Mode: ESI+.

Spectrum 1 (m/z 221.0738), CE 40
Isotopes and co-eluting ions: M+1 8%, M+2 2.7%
221.0742 <1000> [precursor]  177.0481 <93> [C9H9N2S+]  150.0370 <90> [C8H8NS+]  218.9944 <78>  109.0109 <74> [C6H5S+]  136.0217 <60> [C7H6NS+]  124.0216 <34> [C6H6NS+]  117.0575 <31> [C8H7N+•]  165.0549 <28>  195.0611 <20>
Interpretation: [M+H]+ of C11H12N2OS; best candidate, uncertain: 2-(4-Morpholinyl)benzothiazole, c1ccc2sc(N3CCOCC3)nc2c1. Class: Benzothiazoles. Confidence 0.53. Eluted at 193 s.
Possible structures for C11H12N2OS [M+H]+ (probability): 2-(4-Morpholinyl)benzothiazole, c1ccc2sc(N3CCOCC3)nc2c1 0.53; not listed 0.47

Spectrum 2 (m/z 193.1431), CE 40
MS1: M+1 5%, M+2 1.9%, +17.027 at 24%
59.0497 <1000> [C3H7O+]  186.9463 <302>  98.8592 <249>
Interpretation: Composition C9H21O4+; not identified further. Confidence 0.91. Eluted at 197 s.

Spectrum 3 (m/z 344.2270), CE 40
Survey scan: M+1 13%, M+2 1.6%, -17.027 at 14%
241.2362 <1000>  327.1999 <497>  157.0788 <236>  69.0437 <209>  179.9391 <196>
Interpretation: Tentative composition C14H34NO8+. This scan alone may not settle the call. Eluted at 199 s.

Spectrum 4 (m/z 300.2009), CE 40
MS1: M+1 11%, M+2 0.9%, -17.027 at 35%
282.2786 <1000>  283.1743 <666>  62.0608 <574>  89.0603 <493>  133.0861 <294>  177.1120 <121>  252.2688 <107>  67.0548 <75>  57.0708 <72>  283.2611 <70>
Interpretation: Composition C12H30NO7+; not identified further. Another ion of the same compound would help confirm this. Eluted at 200 s.

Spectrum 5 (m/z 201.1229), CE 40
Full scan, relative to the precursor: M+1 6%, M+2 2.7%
114.0551 <1000> [C5H8NO2+ (*C(=O)N1CCOCC1)]  70.0294 <344> [C3H4NO+]  201.1232 <274> [precursor]  85.6085 <106>  64.8308 <91>  113.5785 <89>
Interpretation: [M+H]+ of C9H16N2O3, probably dimorpholin-4-ylmethanone, O=C(N1CCOCC1)N1CCOCC1. Confidence 0.72. Eluted at 200 s.
Possible structures for C9H16N2O3 [M+H]+ (probability): dimorpholin-4-ylmethanone, O=C(N1CCOCC1)N1CCOCC1 0.72; not listed 0.28

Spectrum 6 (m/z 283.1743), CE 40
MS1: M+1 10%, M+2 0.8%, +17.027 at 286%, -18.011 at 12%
89.0603 <1000> [C4H9O2+ (*CCOCCO)]  133.0862 <556> [C6H13O3+ (*CCOCCOCCO)]  221.8674 <218>  283.1743 <144> [precursor]  177.1114 <104>  239.1501 <88> [C10H23O6+]  97.9351 <84>
Interpretation: [M+H]+ of C12H26O7, probably Hexaethylene glycol, OCCOCCOCCOCCOCCOCCO. Confidence 0.82. Eluted at 200 s.
Possible structures for C12H26O7 [M+H]+ (probability): Hexaethylene glycol, OCCOCCOCCOCCOCCOCCO 0.82; not listed 0.18

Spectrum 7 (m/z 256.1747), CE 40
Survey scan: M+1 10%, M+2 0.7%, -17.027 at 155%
239.1486 <1000>  89.0603 <743> [C4H9O2+]  133.0861 <604> [C6H13O3+]  177.1123 <98> [C8H17O4+]  151.0964 <48> [C6H15O4+]  195.1225 <43> [C8H19O5+]  52.9110 <31>  123.9816 <28>
Interpretation: Composition C10H26NO6+; not identified further. Confidence 1.00. Eluted at 205 s.

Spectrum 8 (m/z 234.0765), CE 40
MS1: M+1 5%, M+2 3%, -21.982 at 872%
144.9930 <1000> [C3H6NaO3S+]  234.0766 <805> [precursor]  220.0573 <729>
Interpretation: Tentative composition C7H17NNaO4S+. This scan alone may not settle the call. Confidence 0.70. Eluted at 208 s.
Possible structures for C7H17NO4S [M+Na]+ (probability): C[N+](C)(CCO)CCCS(=O)(=O)[O-] 0.10; not listed 0.90

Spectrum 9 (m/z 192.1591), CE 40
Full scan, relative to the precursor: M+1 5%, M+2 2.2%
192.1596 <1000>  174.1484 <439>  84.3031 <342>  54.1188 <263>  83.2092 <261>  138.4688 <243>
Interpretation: Composition C9H22NO3+; not identified further. This scan alone may not settle the call. Eluted at 208 s.

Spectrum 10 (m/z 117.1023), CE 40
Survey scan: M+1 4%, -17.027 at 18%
74.0967 <1000> [C4H12N+]  72.0450 <838> [C3H6NO+]  100.0762 <653> [C5H10NO+]  109.9564 <223>  117.1022 <221> [precursor]
Interpretation: [M+H]+ of C5H12N2O, probably 1,1-diethylurea, CCN(CC)C(N)=O. Confidence 0.75. Eluted at 213 s.
Possible structures for C5H12N2O [M+H]+ (probability): 1,1-diethylurea, CCN(CC)C(N)=O 0.75; not listed 0.25

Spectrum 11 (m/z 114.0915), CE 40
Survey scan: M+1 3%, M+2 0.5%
114.0916 <1000> [precursor]  79.0549 <154> [C6H7+]  69.0704 <83> [C5H9+]  96.0814 <78> [C6H10N+]  79.0935 <53>
Interpretation: Likely formula C6H11NO ([M+H]+, ion C6H12NO+). Confidence 0.77. Eluted at 215 s.
Possible structures (probability): Caprolactam, OC1=NCCCCC1 as [M+H]+ 0.38; Aminocaproic acid, NCCCCCC(=O)O as [M+H-H2O]+ 0.10; Cyclohexanone oxime, ON=C1CCCCC1 as [M+H]+ 0.09; not listed 0.43

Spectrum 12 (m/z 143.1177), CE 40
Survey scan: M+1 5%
143.1180 <1000> [precursor]  61.0404 <896>  55.0549 <420> [C4H7+]  83.0860 <312> [C6H11+]  96.9394 <94>
Interpretation: Likely formula C7H14N2O ([M+H]+, ion C7H15N2O+). Confidence 0.88. Eluted at 217 s.
Possible structures for C7H14N2O [M+H]+ (probability): cyclohexylurea, NC(=O)NC1CCCCC1 0.23; N-cyclohexyl-N-methylnitrous amide, CN(N=O)C1CCCCC1 0.05; N-(cyclohexylamino)formamide, O=CNNC1CCCCC1 0.03; not listed 0.69

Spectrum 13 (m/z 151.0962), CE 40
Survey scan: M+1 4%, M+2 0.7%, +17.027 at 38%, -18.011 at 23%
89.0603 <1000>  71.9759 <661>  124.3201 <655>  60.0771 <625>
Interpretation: Likely formula C6H14O4 ([M+H]+, ion C6H15O4+). Much of the strong signal is not assigned to this ion. Eluted at 228 s.

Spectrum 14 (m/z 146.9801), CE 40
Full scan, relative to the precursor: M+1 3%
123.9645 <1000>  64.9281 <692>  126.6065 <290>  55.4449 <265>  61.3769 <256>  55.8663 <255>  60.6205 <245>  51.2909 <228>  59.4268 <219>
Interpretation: Likely inorganic or metal-containing ion. Confidence 0.80. Eluted at 234 s.

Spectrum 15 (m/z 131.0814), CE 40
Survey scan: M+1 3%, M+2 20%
88.0762 <1000> [C4H10NO+]  70.0658 <214> [C4H8N+]  131.0816 <65> [precursor]  70.0295 <49> [C3H4NO+]  114.0551 <38>  85.1073 <31>  64.9499 <26>
Interpretation: [M+H]+ of C5H10N2O2, probably morpholine-4-carboxamide, NC(=O)N1CCOCC1. Confidence 0.72. Eluted at 253 s.
Possible structures for C5H10N2O2 [M+H]+ (probability): morpholine-4-carboxamide, NC(=O)N1CCOCC1 0.72; not listed 0.28

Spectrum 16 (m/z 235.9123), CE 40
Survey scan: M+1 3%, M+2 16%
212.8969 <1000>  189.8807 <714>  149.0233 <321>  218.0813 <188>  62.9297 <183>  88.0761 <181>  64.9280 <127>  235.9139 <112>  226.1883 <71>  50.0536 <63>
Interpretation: Likely inorganic or metal-containing ion. Confidence 0.80. Eluted at 256 s.

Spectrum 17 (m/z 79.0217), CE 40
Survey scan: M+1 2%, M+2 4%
79.0218 <1000> [precursor]  63.9984 <908>  61.0114 <274> [C2H5S+]  62.0191 <71>  62.9907 <30>  52.8848 <13>
Interpretation: Tentative composition C2H7OS+. Confidence 0.90. Eluted at 263 s.
Possible structures for C2H6OS [M+H]+ (probability): Dimethyl sulfoxide, C[S+](C)[O-] 0.41; 2-Mercaptoethanol, OCCS 0.04; not listed 0.55

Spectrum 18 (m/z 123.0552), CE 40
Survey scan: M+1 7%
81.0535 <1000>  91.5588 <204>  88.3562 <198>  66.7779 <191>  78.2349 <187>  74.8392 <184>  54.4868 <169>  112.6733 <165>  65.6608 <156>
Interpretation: Composition C6H7N2O+; not identified further. This scan alone may not settle the call. Much of the strong signal is not assigned to this ion. Eluted at 267 s.

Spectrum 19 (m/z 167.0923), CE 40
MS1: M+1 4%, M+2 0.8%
167.0928 <1000> [precursor]  81.0452 <662> [C4H5N2+]  139.0975 <270> [C6H11N4+]  134.9388 <201>
Interpretation: [M+H]+ of C7H10N4O; best candidate, uncertain: 4-amino-5-formamidomethyl-2-methylpyrimidine, Cc1ncc(CNC=O)c(N)n1. This scan alone may not settle the call. Confidence 0.60. Eluted at 269 s.
Possible structures for C7H10N4O [M+H]+ (probability): 4-amino-5-formamidomethyl-2-methylpyrimidine, Cc1ncc(CNC=O)c(N)n1 0.60; not listed 0.40

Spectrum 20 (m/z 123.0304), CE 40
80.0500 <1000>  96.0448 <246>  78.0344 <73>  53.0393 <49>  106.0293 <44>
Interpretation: Formula: undetermined. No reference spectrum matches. The spectrum may be mixed. Eluted at 274 s.

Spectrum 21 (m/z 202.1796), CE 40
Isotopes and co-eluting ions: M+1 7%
202.1804 <1000> [precursor]  102.0915 <324> [C5H12NO+]  62.0605 <178> [C2H8NO+]  157.0827 <126>  74.9704 <109>  117.9738 <104>
Interpretation: [M+H]+ of C11H23NO2, probably 4-Hydroxy-1-(2-hydroxyethyl)-2,2,6,6-tetramethylpiperidine, CC1(C)CC(O)CC(C)(C)N1CCO. Confidence 0.77. Eluted at 298 s.
Possible structures for C11H23NO2 [M+H]+ (probability): 4-Hydroxy-1-(2-hydroxyethyl)-2,2,6,6-tetramethylpiperidine, CC1(C)CC(O)CC(C)(C)N1CCO 0.77; not listed 0.23

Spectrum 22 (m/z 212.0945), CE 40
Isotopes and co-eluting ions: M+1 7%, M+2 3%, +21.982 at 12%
212.0949 <1000> [precursor]  58.0657 <66> [C3H8N+]  72.0814 <61> [C4H10N+]  90.0918 <60> [C4H12NO+]  186.9421 <33>
Interpretation: Tentative composition C7H18NO4S+. Class: Organic sulfonic acids and derivatives. Confidence 0.76. Eluted at 322 s.
Possible structures for C7H17NO4S [M+H]+ (probability): C[N+](C)(CCO)CCCS(=O)(=O)[O-] 0.28; CCN(CCO)CCCS(=O)(=O)O (in silico) 0.03; not listed 0.69

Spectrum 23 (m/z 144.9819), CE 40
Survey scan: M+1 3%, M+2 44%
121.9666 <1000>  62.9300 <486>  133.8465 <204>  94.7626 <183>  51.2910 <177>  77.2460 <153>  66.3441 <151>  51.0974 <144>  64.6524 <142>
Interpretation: Likely inorganic or metal-containing ion. This scan alone may not settle the call. Confidence 0.78. Eluted at 332 s.

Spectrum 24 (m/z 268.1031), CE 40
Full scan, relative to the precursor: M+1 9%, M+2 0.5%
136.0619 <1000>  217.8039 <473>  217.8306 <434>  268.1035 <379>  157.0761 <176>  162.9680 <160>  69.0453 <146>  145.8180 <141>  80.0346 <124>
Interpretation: Tentatively Adenosine, Nc1ncnc2c1ncn2C1OC(CO)C(O)C1O or a related isomer (C10H13N5O4, [M+H]+). Eluted at 340 s.

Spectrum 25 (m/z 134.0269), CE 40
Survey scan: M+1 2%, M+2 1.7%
88.0221 <1000> [C3H6NS+]  58.9958 <173> [C2H3S+]  134.0270 <146> [precursor]  52.9759 <56>
Interpretation: [M+H]+ of C4H7NO2S, probably Thiazolidine-4-carboxylic acid, O=C(O)C1CSCN1. Class: Carboxylic acids and derivatives. Confidence 0.80. Eluted at 348 s.
Possible structures for C4H7NO2S [M+H]+ (probability): Thiazolidine-4-carboxylic acid, O=C(O)C1CSCN1 0.80; not listed 0.20

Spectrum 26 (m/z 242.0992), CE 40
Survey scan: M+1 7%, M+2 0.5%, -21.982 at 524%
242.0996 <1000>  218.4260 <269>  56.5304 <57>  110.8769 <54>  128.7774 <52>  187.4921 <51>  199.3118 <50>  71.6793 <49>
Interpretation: Composition C9H17NNaO5+; not identified further. Another ion of the same compound would help confirm this. Eluted at 350 s.

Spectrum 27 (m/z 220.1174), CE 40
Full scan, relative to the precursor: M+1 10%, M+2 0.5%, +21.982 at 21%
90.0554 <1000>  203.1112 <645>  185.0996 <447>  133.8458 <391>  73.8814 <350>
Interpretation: Likely formula C9H17NO5 ([M+H]+, ion C9H18NO5+). Eluted at 361 s.

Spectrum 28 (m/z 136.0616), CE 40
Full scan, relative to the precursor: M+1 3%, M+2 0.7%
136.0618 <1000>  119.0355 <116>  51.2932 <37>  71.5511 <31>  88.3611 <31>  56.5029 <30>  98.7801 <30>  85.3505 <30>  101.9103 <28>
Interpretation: Composition C5H6N5+; not identified further. Eluted at 367 s.

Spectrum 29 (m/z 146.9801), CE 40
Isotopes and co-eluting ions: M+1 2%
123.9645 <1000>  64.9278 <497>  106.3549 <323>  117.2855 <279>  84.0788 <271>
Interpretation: Likely inorganic or metal-containing ion. Confidence 0.80. Eluted at 368 s.

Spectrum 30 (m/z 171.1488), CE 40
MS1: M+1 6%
171.1491 <1000> [precursor]  58.0659 <479> [C3H8N+]  72.0451 <249> [C3H6NO+]  89.0715 <186> [C3H9N2O+]  55.0551 <119> [C4H7+]  66.0823 <86>  50.0664 <79>  61.9403 <78>
Interpretation: Likely formula C9H18N2O ([M+H]+, ion C9H19N2O+). Confidence 0.87. Eluted at 369 s.

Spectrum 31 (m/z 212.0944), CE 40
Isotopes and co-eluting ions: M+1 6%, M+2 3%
212.0949 <1000> [precursor]  58.0659 <62> [C3H8N+]  90.0918 <60> [C4H12NO+]  72.0813 <45> [C4H10N+]  123.0110 <44> [C3H7O3S+]
Interpretation: Tentatively C[N+](C)(CCO)CCCS(=O)(=O)[O-] or a related isomer (C7H17NO4S, [M+H]+). Confidence 0.51. Eluted at 399 s.
Possible structures for C7H17NO4S [M+H]+ (probability): C[N+](C)(CCO)CCCS(=O)(=O)[O-] 0.41; not listed 0.59

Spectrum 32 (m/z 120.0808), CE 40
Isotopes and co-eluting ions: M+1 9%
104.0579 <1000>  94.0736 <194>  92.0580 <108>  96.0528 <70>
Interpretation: Composition C8H10N+; not identified further. May be an in-source fragment. Much of the strong signal is not assigned to this ion. Eluted at 402 s.

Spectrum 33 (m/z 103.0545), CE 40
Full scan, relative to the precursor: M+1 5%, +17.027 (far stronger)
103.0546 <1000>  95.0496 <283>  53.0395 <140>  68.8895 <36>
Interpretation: Composition C8H7+; not identified further. This scan alone may not settle the call. Eluted at 402 s.

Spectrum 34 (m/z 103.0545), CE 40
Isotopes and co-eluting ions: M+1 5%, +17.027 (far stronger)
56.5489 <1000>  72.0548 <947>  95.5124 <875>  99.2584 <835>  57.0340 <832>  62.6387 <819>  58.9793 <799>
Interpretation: Composition C8H7+; not identified further. This scan alone may not settle the call. Much of the strong signal is not assigned to this ion. Eluted at 402 s.

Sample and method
Acquired on: Thermo Q Exactive Orbitrap
Preparation in this study: DMEM plus 10% FBS, with or without 0.2 mM hydrogen peroxide for 30 min, frozen, extracted with methanol plus amino acid internal standards, dried, reconstituted. ZIC-pHILIC column, Q Exactive Orbitrap.
Study design: Cell culture medium (DMEM with 10% fetal bovine serum) was treated with or without hydrogen peroxide to find catabolic products of tryptophan. The metabolomes of treated and untreated medium were compared by untargeted LC-MS.
Sample metadata: run type: medium control; material: DMEM with 10% fetal bovine serum; chromatography: HILIC; SeQuant ZIC-pHILIC 5um polymer, 150x2.1mm; group: VEH
Data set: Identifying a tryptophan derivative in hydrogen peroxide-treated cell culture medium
